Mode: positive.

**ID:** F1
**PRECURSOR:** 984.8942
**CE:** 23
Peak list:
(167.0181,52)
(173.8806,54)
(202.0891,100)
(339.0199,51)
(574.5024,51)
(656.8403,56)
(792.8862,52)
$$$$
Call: Tentative composition C63H118NO6+. Some main peaks are unassigned, so the spectrum may be mixed. Observed at 12.4 min.

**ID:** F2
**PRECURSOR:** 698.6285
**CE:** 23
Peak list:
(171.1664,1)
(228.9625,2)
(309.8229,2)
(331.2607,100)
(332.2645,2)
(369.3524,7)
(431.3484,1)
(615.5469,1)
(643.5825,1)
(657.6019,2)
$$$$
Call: Tentative composition C42H84NO6+. This scan alone may not settle the call. Observed at 12.4 min.

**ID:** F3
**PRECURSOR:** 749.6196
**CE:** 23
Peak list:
(202.0658,1)
(228.9664,1)
(381.2765,12) "C24H38NaO2+"
(749.6189,100) "precursor"
$$$$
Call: Probably CE 24:5, C51H82O2, as [M+Na]+. This ion alone may not settle the call. Observed at 12.4 min.

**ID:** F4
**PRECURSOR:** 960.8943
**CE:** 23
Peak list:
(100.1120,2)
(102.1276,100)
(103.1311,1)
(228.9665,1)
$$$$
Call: Tentative composition C61H118NO6+. Observed at 12.4 min.

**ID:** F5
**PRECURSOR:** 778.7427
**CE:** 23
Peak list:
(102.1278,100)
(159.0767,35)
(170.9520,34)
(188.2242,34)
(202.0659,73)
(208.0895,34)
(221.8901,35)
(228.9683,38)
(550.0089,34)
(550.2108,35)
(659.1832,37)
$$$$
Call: Tentative composition C53H96NO2+. Some main peaks are unassigned, so the spectrum may be mixed. Observed at 12.4 min.

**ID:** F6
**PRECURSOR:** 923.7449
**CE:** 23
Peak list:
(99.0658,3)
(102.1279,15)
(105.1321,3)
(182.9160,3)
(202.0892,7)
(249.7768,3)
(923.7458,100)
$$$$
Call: Tentative composition C57H104KO6+. This ion alone may not settle the call. Observed at 12.4 min.

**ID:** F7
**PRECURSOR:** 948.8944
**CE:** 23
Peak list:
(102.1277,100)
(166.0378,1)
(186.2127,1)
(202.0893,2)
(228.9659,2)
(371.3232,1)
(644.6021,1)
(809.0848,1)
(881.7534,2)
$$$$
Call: Tentative composition C60H118NO6+. Observed at 12.4 min.

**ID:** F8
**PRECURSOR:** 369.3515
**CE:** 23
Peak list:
(57.0699,4) "C4H9+"
(81.0699,3) "C6H9+"
(109.1011,2) "C8H13+"
(127.1117,7)
(135.1168,4) "C10H15+"
(147.1168,5) "C11H15+"
(149.1325,2) "C11H17+"
(161.1324,5) "C12H17+"
(175.1481,2) "C13H19+"
(189.1637,2) "C14H21+"
(215.1795,2) "C16H23+"
(243.2105,3) "C18H27+"
(259.2418,2) "C19H31+"
(369.3511,100) "precursor"
$$$$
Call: The ion is C27H45+. Possibly formed in the source. Observed at 12.4 min.

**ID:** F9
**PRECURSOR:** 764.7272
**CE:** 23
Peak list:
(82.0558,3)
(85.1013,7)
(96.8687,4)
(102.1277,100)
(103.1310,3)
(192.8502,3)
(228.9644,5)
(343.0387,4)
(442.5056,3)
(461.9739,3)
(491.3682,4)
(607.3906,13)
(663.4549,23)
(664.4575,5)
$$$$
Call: No confident match or formula. Observed at 12.4 min.

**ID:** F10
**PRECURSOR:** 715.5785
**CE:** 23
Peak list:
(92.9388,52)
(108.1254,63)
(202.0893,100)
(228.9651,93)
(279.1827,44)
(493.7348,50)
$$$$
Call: Tentative composition C47H80KO2+. This ion alone may not settle the call. Some main peaks are unassigned, so the spectrum may be mixed. Observed at 12.5 min.

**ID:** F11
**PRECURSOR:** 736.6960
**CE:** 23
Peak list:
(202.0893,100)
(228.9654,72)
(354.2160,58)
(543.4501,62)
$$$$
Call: Tentative composition C50H90NO2+. Some main peaks are unassigned, so the spectrum may be mixed. Observed at 12.5 min.

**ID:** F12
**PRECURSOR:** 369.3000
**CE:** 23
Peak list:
(57.0699,15) "C4H9+"
(81.0699,10) "C6H9+"
(109.1011,8) "C8H13+"
(127.1117,27) "C8H15O+"
(135.1168,12) "C10H15+"
(147.1167,18) "C11H15+"
(149.1324,7) "C11H17+"
(161.1325,15) "C12H17+"
(175.1480,8) "C13H19+"
(215.1791,7)
(243.2106,9)
(259.2422,7) "C19H31+"
(287.2738,6) "C21H35+ (CH6O4 lost)"
(369.3021,100) "precursor"
$$$$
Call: Tentative composition C22H41O4+. The spectrum may be mixed. Observed at 12.5 min.

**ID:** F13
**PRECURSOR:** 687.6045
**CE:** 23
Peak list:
(228.9643,1)
(305.2448,1) "C18H34NaO2+"
(319.2607,13) "C19H36NaO2+"
(320.2636,1)
(356.0704,1)
(357.0682,1)
(358.0660,1)
(361.0262,1)
(362.0257,1)
(369.3530,2)
(430.0879,2)
(431.0876,2)
(432.0860,3)
(687.6038,100) "precursor"
$$$$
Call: Tentatively the lipid CE 19:1 (C46H80O2, [M+Na]+). Observed at 12.5 min.

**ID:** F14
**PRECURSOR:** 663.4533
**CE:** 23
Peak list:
(164.9463,1)
(183.2042,1)
(228.9675,3)
(290.2855,1)
(293.2449,2)
(294.2475,3)
(304.1571,1)
(380.3519,9)
(381.3571,8)
(495.2656,21) "C30H40O4P+"
(551.3278,85) "C34H48O4P+"
(607.3904,100) "C38H56O4P+ (C4H8 lost)"
(608.3931,3)
(663.4523,40) "precursor"
$$$$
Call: Likely Tris(2,4-di-tert-butylphenyl)phosphate, CC(C)(C)c1ccc(OP(=O)(Oc2ccc(C(C)(C)C)cc2C(C)(C)C)Oc2ccc(C(C)(C)C)cc2C(C)(C)C)c(C(C)(C)C)c1 (C42H63O4P, [M+H]+). Observed at 12.5 min.
Possible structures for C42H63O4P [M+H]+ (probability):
  Tris(2,4-di-tert-butylphenyl)phosphate, CC(C)(C)c1ccc(OP(=O)(Oc2ccc(C(C)(C)C)cc2C(C)(C)C)Oc2ccc(C(C)(C)C)cc2C(C)(C)C)c(C(C)(C)C)c1: 0.78
  not listed: 0.22

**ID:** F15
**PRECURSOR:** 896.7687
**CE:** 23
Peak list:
(102.1278,1)
(228.9685,2)
(261.2212,3)
(263.2374,3)
(337.2733,2)
(478.7111,1)
(597.4865,13) "C39H65O4+"
(598.4871,1)
(599.5024,84) "C39H67O4+"
(600.5060,3)
(601.5174,12) "C39H69O4+"
(614.5201,2)
(879.7432,3)
(896.7744,100) "precursor"
$$$$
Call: Tentative composition C57H102NO6+. Observed at 12.5 min.

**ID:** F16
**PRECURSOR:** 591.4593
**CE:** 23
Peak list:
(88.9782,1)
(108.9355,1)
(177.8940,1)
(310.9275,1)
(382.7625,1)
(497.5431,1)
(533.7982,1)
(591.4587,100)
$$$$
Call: Tentative composition C34H64NaO6+. This ion alone may not settle the call. Observed at 12.5 min.

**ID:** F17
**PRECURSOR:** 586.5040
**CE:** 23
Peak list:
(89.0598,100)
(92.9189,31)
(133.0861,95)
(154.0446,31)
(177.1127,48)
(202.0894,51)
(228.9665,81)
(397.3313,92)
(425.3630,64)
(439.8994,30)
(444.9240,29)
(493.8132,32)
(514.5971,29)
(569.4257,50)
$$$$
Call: Tentative composition C34H68NO6+. Some main peaks are unassigned, so the spectrum may be mixed. Observed at 12.5 min.

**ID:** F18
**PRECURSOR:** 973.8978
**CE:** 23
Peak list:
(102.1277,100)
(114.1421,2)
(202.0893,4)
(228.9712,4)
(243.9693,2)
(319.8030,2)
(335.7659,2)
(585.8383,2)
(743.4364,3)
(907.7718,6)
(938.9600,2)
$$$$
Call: Tentative composition C62H118NO6+. The selected precursor is its M+1 isotope peak. Observed at 12.5 min.

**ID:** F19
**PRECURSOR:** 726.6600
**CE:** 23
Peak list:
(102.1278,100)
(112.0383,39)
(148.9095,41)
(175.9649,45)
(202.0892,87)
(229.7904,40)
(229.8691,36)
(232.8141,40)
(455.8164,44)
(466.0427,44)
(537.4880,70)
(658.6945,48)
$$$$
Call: The ion is C44H88NO6+. Observed at 12.5 min.

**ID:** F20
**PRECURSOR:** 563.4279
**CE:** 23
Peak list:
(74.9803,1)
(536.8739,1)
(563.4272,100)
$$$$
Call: Tentative composition C32H60NaO6+. This ion alone may not settle the call. Observed at 12.5 min.

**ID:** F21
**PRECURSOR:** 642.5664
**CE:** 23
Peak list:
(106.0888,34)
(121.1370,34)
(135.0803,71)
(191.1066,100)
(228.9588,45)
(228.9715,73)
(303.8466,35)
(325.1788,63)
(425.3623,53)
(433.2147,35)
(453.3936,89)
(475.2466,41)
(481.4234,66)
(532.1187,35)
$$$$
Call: The ion is C38H76NO6+. Observed at 12.5 min.

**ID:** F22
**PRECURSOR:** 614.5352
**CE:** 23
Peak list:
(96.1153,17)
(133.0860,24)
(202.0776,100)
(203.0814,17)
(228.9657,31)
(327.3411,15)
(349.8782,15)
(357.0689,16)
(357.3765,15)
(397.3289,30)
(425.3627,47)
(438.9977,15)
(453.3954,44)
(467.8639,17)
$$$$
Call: The ion is C36H72NO6+. This scan alone may not settle the call. Observed at 12.5 min.

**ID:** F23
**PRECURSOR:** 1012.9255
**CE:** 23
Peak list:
(171.1330,16)
(202.0781,100) "C16H10+•"
(228.9631,31)
(664.0649,16)
(795.7635,14)
$$$$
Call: Likely formula C65H118O6 ([M+NH4]+, ion C65H122NO6+). Observed at 12.5 min.

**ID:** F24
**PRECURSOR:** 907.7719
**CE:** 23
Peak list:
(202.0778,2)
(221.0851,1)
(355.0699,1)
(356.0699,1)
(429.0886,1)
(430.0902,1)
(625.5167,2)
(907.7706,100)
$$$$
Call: Tentative composition C57H104NaO6+. This scan alone may not settle the call. Observed at 12.5 min.

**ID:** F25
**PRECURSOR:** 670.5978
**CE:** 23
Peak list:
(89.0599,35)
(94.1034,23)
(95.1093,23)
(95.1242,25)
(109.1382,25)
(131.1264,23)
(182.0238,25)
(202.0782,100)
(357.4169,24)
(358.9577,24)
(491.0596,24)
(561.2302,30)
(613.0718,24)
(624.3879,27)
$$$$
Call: The ion is C40H80NO6+. This scan alone may not settle the call. Some main peaks are unassigned, so the spectrum may be mixed. Observed at 12.5 min.

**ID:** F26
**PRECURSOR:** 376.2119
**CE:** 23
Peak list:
(114.0845,17)
(202.0783,100) "C16H10+•"
(235.1787,19)
(254.8387,21)
(261.2463,20)
(335.9312,19)
(358.7766,19)
(376.2113,73) "precursor"
$$$$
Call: Tentative composition C21H30NO5+. This scan alone may not settle the call. Observed at 12.5 min.
Possible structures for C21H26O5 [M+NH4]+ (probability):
  Bisphenol A (2,3-dihydroxypropyl) glycidyl ether, CC(C)(c1ccc(OCC(O)CO)cc1)c1ccc(OCC2CO2)cc1: 0.30
  not listed: 0.70

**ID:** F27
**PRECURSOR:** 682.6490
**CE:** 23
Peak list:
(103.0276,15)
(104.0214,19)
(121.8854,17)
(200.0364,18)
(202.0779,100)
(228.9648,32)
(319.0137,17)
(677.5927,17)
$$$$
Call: Tentative composition C46H84NO2+. This scan alone may not settle the call. Some main peaks are unassigned, so the spectrum may be mixed. Observed at 12.5 min.

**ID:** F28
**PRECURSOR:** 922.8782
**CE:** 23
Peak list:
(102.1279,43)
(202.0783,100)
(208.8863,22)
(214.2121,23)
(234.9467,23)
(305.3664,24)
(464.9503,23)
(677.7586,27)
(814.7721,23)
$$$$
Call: Tentative composition C58H116NO6+. Observed at 12.6 min.

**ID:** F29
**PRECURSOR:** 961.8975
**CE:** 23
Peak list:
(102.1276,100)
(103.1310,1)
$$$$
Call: Tentative composition C61H118NO6+. Class: Glycerolipids. The selected precursor is its M+1 isotope peak. Observed at 12.6 min.

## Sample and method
Organism or sample type: Homo sapiens
MS platform: Thermo Orbitrap Exploris 240
Preparation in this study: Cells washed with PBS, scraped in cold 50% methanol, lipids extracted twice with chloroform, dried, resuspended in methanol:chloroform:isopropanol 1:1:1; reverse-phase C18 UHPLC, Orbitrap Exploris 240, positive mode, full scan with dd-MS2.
Material: cultured fibroblast cells
Strain: HFF-hTERT fibroblasts
Treatment: mock infection
Time: 48 hours post infection
Run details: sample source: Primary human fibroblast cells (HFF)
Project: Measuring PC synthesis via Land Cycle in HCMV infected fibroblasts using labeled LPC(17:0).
